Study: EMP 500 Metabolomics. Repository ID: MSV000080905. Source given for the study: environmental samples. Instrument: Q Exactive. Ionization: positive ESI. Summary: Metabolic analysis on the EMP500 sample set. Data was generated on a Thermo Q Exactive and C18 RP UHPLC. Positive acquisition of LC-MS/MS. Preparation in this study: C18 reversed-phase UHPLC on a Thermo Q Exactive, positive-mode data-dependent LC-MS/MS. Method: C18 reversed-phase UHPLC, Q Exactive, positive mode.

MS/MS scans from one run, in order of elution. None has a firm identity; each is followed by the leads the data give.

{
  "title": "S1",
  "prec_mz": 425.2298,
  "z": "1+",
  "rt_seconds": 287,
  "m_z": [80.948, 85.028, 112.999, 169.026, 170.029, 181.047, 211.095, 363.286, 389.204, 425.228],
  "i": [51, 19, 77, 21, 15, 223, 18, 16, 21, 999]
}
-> Ion formula probably C24H34NaO5+.
Peaks: 85.028: C4H5O2+ | 169.026: C9H6NaO2+ | 181.047: C7H10NaO4+ | 425.228: C24H34NaO5+ precursor

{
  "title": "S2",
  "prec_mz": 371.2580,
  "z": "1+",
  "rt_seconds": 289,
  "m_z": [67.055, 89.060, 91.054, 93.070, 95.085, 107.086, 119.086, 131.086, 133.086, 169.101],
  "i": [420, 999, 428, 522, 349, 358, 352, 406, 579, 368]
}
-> Ion formula probably C24H35O3+.
Peaks: 67.055: C5H7+ | 91.054: C7H7+ | 93.070: C7H9+ | 95.085: C7H11+ | 107.086: C8H11+ | 119.086: C9H11+ | 131.086: C10H11+ | 169.101: C13H13+

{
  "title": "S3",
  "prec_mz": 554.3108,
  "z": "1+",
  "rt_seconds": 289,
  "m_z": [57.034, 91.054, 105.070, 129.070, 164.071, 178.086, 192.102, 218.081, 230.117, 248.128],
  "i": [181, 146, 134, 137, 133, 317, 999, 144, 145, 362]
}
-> Ion formula probably C32H44NO7+.
Peaks: 57.034: C3H5O+ | 91.054: C7H7+ | 105.070: C8H9+ | 129.070: C10H9+ | 164.071: C9H10NO2+ | 178.086: C10H12NO2+ | 192.102: C11H14NO2+ | 218.081: C12H12NO3+ | 230.117: C14H16NO2+ | 248.128: C14H18NO3+

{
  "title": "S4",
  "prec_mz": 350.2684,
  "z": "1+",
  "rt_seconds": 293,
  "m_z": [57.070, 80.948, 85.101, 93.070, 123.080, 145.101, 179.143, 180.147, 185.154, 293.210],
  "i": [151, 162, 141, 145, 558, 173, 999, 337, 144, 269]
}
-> By mass alone: 145.101 C11H13+, 123.080 C8H11O+, 93.070 C7H9+, 85.101 C6H13+, 57.070 C4H9+. No confident formula. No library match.

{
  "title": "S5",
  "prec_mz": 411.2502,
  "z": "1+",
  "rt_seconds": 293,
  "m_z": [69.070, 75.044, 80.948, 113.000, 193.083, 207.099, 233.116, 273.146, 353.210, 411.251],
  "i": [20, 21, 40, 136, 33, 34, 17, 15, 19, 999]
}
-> Ion formula probably C24H36NaO4+.
Peaks: 69.070: C5H9+ | 75.044: C3H7O2+ | 193.083: C9H14NaO3+ | 207.099: C10H16NaO3+ | 233.116: C12H18NaO3+ | 273.146: C15H22NaO3+ | 411.251: C24H36NaO4+ precursor

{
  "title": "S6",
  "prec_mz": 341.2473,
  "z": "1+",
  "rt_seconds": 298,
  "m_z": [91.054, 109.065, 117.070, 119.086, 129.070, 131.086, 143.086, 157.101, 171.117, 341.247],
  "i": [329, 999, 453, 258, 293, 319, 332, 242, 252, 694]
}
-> A weak lead: FA 22:6;O methyl ester, C23H34O3, [M+H-H2O]+.
Peaks: 91.054: C7H7+ | 109.065: C7H9O+ | 117.070: C9H9+ | 119.086: C9H11+ | 129.070: C10H9+ | 131.086: C10H11+ | 143.086: C11H11+ | 157.101: C12H13+ | 171.117: C13H15+ | 341.247: C23H33O2+ precursor

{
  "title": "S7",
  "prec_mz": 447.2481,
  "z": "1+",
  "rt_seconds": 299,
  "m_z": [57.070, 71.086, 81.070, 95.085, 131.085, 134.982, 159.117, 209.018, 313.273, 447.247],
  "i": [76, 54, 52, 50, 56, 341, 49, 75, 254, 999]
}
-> [M+Na]+ of C20H41O7P; a weak lead is CCCCCCCCCCCCCCCC(=O)OCC(O)COP(=O)(O)OC or something close to it. Another ion of the same compound would help confirm this.
Peaks: 57.070: C4H9+ | 71.086: C5H11+ | 81.070: C6H9+ | 95.085: C7H11+ | 131.085: C10H11+ | 134.982: CH5NaO4P+ | 159.117: C12H15+ | 209.018: C4H11NaO6P+ | 313.273: C19H37O3+ | 447.247: C20H41NaO7P+ precursor

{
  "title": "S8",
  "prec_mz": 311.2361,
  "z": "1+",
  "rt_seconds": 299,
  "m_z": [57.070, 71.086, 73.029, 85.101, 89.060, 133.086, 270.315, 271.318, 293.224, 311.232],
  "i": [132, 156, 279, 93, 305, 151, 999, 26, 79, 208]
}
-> Ion formula probably C22H31O+. This scan alone may not settle the call. Much of the strong signal is not assigned to this ion.

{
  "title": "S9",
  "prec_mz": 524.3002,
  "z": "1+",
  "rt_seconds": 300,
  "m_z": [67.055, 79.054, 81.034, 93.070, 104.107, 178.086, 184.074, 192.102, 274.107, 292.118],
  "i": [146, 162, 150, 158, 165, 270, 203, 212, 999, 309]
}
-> Ion formula probably C31H42NO6+.
Peaks: 67.055: C5H7+ | 79.054: C6H7+ | 81.034: C5H5O+ | 93.070: C7H9+ | 104.107: C5H14NO+ | 178.086: C10H12NO2+ | 184.074: C9H12O4+• | 192.102: C11H14NO2+ | 274.107: C15H16NO4+ | 292.118: C15H18NO5+

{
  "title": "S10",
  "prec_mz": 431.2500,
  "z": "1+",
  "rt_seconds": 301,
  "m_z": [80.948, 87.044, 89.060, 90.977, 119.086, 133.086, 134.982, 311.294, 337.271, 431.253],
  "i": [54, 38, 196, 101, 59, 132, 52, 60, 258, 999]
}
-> By mass alone: 133.086 C6H13O3+, 119.086 C9H11+, 89.060 C4H9O2+, 87.044 C4H7O2+. Often a marker: 133.086 (polyethylene glycol unit), 89.060 (polyethylene glycol unit); isomers are possible. No confident formula. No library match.

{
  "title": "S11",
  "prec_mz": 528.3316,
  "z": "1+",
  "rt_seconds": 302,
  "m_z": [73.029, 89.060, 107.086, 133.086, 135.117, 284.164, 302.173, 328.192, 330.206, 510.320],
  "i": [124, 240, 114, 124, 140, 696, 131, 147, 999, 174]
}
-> Ion formula probably C31H46NO6+.
Peaks: 73.029: C3H5O2+ | 107.086: C8H11+ | 135.117: C10H15+ | 284.164: C18H22NO2+ | 328.192: C20H26NO3+ | 330.206: C20H28NO3+ | 510.320: C31H44NO5+

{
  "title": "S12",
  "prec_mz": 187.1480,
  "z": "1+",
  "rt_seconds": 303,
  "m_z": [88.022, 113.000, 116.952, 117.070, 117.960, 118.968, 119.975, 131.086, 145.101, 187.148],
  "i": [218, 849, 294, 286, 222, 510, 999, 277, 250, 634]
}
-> Ion formula probably C14H19+. Much of the strong signal is not assigned to this ion.

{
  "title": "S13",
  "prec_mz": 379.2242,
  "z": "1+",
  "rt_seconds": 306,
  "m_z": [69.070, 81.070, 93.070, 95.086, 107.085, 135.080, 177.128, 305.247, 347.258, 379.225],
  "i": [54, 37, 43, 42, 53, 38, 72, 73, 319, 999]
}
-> By mass alone: 107.085 C8H11+, 95.086 C7H11+, 93.070 C7H9+, 81.070 C6H9+, 69.070 C5H9+. No confident formula. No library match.

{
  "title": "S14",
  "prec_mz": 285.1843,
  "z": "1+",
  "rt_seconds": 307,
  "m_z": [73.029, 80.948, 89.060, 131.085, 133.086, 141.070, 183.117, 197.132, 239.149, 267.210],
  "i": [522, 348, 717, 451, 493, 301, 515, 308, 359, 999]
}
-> Ion formula probably C19H25O2+.
Peaks: 73.029: C3H5O2+ | 131.085: C10H11+ | 141.070: C11H9+ | 183.117: C14H15+ | 197.132: C15H17+
Chance of each structure for C19H24O2 [M+H]+: 0.06 COC(=O)C1CC2CC1C1C3CC(C4C5C=CC(C5)C34)C21 | 0.04 Cc1ccc2c(c1)CCC1C2CCC2(C)OC(=O)CCC12 | 0.90 not listed

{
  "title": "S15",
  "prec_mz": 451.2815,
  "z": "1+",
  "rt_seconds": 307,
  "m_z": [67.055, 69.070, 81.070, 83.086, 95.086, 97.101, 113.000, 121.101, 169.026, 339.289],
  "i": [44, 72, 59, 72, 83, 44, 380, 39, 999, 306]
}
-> [M+H]+ of C22H43O7P; a weak lead is CCCCCCCCC=CCCCCCCCC(=O)OCC(O)COP(=O)(O)OC or something close to it.
Peaks: 67.055: C5H7+ | 69.070: C5H9+ | 81.070: C6H9+ | 83.086: C6H11+ | 95.086: C7H11+ | 97.101: C7H13+ | 113.000: CH6O4P+ | 169.026: C4H10O5P+ | 339.289: C21H39O3+
Chance of each structure for C22H43O7P [M+H]+: 0.50 CCCCCCCCC=CCCCCCCCC(=O)OCC(O)COP(=O)(O)OC | 0.07 CCCCCCCCC=CCCCCCCCC(=O)OC(CO)COP(=O)(O)OC | 0.43 not listed
